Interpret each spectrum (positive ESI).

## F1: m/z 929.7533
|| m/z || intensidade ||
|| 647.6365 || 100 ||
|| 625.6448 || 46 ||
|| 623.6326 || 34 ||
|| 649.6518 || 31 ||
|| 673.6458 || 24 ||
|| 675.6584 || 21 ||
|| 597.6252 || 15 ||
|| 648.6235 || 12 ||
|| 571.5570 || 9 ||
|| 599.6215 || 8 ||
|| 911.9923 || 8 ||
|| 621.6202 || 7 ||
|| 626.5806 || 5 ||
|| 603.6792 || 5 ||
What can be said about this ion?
Composition C59H102NaO6+; not identified further. A better scan would help confirm this. Eluted at 1661 s.

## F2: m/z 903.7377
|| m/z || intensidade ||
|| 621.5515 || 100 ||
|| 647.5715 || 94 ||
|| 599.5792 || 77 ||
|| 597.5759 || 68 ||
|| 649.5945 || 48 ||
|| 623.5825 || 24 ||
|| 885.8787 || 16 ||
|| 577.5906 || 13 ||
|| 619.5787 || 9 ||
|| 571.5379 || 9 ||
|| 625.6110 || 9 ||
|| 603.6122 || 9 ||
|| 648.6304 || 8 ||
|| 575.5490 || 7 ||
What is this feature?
Composition C57H100NaO6+; not identified further. A better scan would help confirm this. Eluted at 1661 s.

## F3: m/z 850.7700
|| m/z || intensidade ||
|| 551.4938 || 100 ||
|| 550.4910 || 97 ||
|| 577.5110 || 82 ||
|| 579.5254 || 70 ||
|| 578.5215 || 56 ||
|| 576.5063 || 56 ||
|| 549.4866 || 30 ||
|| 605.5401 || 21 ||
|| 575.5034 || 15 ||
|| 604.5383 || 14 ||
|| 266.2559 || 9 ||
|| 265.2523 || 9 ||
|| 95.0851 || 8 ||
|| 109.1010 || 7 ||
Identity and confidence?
Ion formula probably C53H102NO6+. What was isolated is the M+2 isotope of that ion. Eluted at 1662 s.

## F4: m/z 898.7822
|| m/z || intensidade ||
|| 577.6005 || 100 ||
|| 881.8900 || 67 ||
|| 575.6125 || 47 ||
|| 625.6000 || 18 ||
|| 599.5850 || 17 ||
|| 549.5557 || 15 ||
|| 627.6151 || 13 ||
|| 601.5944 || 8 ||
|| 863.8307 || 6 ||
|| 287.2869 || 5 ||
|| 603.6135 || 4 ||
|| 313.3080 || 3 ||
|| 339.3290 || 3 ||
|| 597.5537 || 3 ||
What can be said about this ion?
Composition C57H104NO6+; not identified further. A better scan would help confirm this. Eluted at 1664 s.

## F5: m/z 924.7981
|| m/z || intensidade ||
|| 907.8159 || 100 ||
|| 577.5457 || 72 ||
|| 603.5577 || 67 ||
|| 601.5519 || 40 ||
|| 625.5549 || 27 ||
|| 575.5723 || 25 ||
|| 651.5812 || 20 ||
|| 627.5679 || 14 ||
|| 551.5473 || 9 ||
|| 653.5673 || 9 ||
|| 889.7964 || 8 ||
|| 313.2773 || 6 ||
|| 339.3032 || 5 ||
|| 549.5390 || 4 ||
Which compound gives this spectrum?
Ion formula probably C59H106NO6+. Eluted at 1667 s.

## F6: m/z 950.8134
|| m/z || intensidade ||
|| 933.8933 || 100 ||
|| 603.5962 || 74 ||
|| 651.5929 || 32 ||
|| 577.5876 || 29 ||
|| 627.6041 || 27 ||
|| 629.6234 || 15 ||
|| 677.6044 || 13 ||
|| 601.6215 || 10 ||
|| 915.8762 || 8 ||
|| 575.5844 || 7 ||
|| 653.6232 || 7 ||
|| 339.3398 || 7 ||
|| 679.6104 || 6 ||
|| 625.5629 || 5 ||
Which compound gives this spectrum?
Ion formula probably C61H108NO6+. Eluted at 1667 s.

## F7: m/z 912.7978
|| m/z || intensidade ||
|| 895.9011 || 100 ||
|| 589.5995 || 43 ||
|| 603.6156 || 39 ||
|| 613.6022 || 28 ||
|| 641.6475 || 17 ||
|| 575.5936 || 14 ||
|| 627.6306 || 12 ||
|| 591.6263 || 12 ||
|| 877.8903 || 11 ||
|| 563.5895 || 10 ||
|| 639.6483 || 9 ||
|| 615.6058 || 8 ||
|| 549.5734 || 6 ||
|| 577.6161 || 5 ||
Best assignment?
Ion formula probably C58H106NO6+. Eluted at 1669 s.

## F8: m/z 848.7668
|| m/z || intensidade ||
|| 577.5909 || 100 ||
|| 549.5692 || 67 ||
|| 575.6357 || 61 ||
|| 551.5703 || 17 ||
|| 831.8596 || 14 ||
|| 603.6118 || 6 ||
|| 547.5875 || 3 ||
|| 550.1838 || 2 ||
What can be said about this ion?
Composition C53H102NO6+; not identified further. A better scan would help confirm this. Eluted at 1670 s.
Peak assignments: 577.5909 C39H77O2+

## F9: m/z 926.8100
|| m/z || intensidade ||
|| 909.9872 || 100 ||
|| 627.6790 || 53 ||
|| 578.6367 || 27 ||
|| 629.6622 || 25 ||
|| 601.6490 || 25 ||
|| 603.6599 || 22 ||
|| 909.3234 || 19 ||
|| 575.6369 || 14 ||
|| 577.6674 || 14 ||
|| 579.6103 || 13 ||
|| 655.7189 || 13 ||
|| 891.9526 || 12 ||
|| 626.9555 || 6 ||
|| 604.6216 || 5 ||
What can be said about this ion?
Ion formula probably C59H108NO6+. A better scan would help confirm this. Eluted at 1671 s.

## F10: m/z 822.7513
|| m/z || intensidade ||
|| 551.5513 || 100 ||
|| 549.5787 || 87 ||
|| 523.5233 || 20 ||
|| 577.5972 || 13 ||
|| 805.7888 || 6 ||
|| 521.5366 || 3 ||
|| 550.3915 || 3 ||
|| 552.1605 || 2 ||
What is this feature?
Ion formula probably C51H100NO6+. A better scan would help confirm this. Eluted at 1672 s.

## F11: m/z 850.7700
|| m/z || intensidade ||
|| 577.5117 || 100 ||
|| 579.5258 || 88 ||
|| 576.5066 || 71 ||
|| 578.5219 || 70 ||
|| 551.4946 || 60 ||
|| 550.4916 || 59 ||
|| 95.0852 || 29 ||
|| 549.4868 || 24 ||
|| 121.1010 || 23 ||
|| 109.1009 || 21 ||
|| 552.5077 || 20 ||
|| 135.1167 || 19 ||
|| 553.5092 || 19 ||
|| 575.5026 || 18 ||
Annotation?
Fragments with one fitting formula: 135.1167 C10H15+, 121.1010 C9H13+, 109.1009 C8H13+, 95.0852 C7H11+. No confident formula. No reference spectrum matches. Eluted at 1673 s.

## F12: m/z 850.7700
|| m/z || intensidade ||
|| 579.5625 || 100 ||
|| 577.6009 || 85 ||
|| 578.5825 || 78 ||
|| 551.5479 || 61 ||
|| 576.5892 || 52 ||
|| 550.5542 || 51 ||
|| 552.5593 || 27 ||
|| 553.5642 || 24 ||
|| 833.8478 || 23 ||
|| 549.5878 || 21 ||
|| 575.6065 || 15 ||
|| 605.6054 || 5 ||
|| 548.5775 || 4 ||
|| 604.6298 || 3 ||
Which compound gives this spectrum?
Ion formula probably C53H102NO6+. What was isolated is the M+2 isotope of that ion. Eluted at 1673 s.

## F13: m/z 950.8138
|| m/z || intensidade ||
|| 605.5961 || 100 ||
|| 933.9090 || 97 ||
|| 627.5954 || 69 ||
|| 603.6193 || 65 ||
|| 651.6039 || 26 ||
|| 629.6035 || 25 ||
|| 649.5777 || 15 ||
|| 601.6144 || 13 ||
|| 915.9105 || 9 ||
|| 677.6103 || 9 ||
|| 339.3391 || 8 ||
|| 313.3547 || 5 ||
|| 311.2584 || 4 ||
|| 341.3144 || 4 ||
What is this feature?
Ion formula probably C61H108NO6+. Eluted at 1677 s.

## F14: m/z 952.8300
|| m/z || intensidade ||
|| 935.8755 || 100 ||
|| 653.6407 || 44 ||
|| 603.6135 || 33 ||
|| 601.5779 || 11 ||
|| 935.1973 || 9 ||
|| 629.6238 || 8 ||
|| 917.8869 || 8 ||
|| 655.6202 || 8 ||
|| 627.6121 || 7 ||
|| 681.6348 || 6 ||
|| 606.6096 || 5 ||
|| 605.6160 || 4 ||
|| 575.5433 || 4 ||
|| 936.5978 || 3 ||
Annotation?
Ion formula probably C61H110NO6+. A better scan would help confirm this. Some main peaks are unassigned, so the spectrum may be mixed. Eluted at 1677 s.

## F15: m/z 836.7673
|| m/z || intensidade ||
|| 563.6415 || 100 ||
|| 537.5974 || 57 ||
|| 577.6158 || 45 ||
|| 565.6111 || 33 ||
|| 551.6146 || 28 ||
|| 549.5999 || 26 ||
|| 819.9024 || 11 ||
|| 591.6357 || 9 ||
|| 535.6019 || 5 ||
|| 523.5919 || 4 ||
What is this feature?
Ion formula probably C52H102NO6+. A better scan would help confirm this. Eluted at 1679 s.

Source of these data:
Organism: Homo sapiens
MS platform: LTQ Orbitrap Velos
Run details: treatment: mock infection (no virus); extract: chloroform/methanol lipid phase (MPLEx); method: lipidomics LC-MS/MS positive mode, LTQ Orbitrap Velos; material: hepatocarcinoma cell line cells; time: 8 h
Dataset: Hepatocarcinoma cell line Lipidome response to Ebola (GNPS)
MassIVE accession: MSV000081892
